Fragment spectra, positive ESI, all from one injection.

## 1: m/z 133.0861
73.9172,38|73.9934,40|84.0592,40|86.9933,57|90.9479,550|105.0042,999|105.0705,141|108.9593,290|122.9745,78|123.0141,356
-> Tentative composition C6H13O3+. Some main peaks are unassigned, so the spectrum may be mixed. RT = 4.0 min

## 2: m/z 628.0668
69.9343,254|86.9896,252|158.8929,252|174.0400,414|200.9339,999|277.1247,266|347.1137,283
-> [M+Na]+ of C16H25N5O16P2; a weak lead is Guanosine diphosphate mannose, Nc1nc2c(ncn2C2OC(COP(=O)(O)OP(=O)(O)OC3OC(CO)C(O)C(O)C3O)C(O)C2O)c(=O)[nH]1 or something close to it. RT = 3.9 min.
Chance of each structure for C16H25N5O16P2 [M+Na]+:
0.61 Guanosine diphosphate mannose, Nc1nc2c(ncn2C2OC(COP(=O)(O)OP(=O)(O)OC3OC(CO)C(O)C(O)C3O)C(O)C2O)c(=O)[nH]1
0.08 Nc1nc2c(ncn2C2OC(COP(=O)(OC(CO)C(O)C(O)C(O)C=O)OP(=O)(O)O)C(O)C2O)c(=O)[nH]1
0.04 Nc1nc2c(ncn2C2OC(COP(=O)(O)OP(=O)(O)OCC3OC(O)C(O)C(O)C3O)C(O)C2O)c(=O)[nH]1
0.04 CC1OC(OC(OP(=O)(O)OP(=O)(O)O)C2OC(n3cnc4c(=O)[nH]c(N)nc43)C(O)C2O)C(O)C(O)C1O
0.23 none of these

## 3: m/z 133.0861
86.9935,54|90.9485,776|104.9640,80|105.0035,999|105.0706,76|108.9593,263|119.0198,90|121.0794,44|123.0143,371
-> Tentative composition C6H13O3+. Some main peaks are unassigned, so the spectrum may be mixed. RT = 3.9 min

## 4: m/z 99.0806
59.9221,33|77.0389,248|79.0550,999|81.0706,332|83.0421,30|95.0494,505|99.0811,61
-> C6H11O+; most likely C6H10O as [M+H]+. No structure assigned. RT = 4.0 min

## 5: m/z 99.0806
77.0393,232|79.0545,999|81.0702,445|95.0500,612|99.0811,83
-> C6H11O+; most likely C6H10O as [M+H]+. No structure assigned. RT = 3.9 min

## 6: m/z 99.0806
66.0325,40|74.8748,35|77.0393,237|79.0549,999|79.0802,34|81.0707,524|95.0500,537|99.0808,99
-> C6H11O+; most likely C6H10O as [M+H]+. No structure assigned. RT = 3.6 min

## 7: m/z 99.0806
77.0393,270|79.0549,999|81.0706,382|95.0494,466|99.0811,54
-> C6H11O+; most likely C6H10O as [M+H]+. No structure assigned. RT = 4.0 min

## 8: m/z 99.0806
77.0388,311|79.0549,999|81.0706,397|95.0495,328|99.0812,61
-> C6H11O+; most likely C6H10O as [M+H]+. No structure assigned. RT = 3.7 min

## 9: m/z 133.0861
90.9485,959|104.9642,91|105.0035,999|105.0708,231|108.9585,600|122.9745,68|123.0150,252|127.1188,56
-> C6H13O3+; most likely C6H12O3 as [M+H]+. No structure assigned. Some main peaks are unassigned, so the spectrum may be mixed. RT = 3.8 min

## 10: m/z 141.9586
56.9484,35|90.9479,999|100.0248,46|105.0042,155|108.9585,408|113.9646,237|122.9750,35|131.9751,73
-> Reads as inorganic or metal-containing ion. RT = 3.6 min

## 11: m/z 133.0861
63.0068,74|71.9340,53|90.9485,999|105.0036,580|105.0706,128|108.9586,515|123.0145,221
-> C6H13O3+; most likely C6H12O3 as [M+H]+. No structure assigned. Some main peaks are unassigned, so the spectrum may be mixed. RT = 3.6 min

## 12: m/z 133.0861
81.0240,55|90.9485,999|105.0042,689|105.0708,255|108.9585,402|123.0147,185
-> C6H13O3+; most likely C6H12O3 as [M+H]+. No structure assigned. Some main peaks are unassigned, so the spectrum may be mixed. RT = 3.7 min

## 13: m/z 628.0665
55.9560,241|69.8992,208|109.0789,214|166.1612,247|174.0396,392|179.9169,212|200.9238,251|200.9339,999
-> [M+Na]+ of C16H25N5O16P2; a weak lead is Guanosine diphosphate mannose, Nc1nc2c(ncn2C2OC(COP(=O)(O)OP(=O)(O)OC3OC(CO)C(O)C(O)C3O)C(O)C2O)c(=O)[nH]1 or something close to it. Likely class: Purine nucleotides. RT = 3.6 min.
Chance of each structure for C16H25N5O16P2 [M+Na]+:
0.61 Guanosine diphosphate mannose, Nc1nc2c(ncn2C2OC(COP(=O)(O)OP(=O)(O)OC3OC(CO)C(O)C(O)C3O)C(O)C2O)c(=O)[nH]1
0.08 Nc1nc2c(ncn2C2OC(COP(=O)(OC(CO)C(O)C(O)C(O)C=O)OP(=O)(O)O)C(O)C2O)c(=O)[nH]1
0.04 Nc1nc2c(ncn2C2OC(COP(=O)(O)OP(=O)(O)OCC3OC(O)C(O)C(O)C3O)C(O)C2O)c(=O)[nH]1
0.04 CC1OC(OC(OP(=O)(O)OP(=O)(O)O)C2OC(n3cnc4c(=O)[nH]c(N)nc43)C(O)C2O)C(O)C(O)C1O
0.23 none of these

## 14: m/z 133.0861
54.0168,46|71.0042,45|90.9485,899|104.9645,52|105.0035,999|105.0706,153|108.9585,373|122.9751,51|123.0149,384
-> Tentative composition C6H13O3+. Some main peaks are unassigned, so the spectrum may be mixed. RT = 3.8 min

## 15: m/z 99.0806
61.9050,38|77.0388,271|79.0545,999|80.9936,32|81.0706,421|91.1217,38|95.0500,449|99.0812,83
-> C6H11O+; most likely C6H10O as [M+H]+. No structure assigned. RT = 3.8 min

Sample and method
Mass spectrometer: Thermo Fusion
Run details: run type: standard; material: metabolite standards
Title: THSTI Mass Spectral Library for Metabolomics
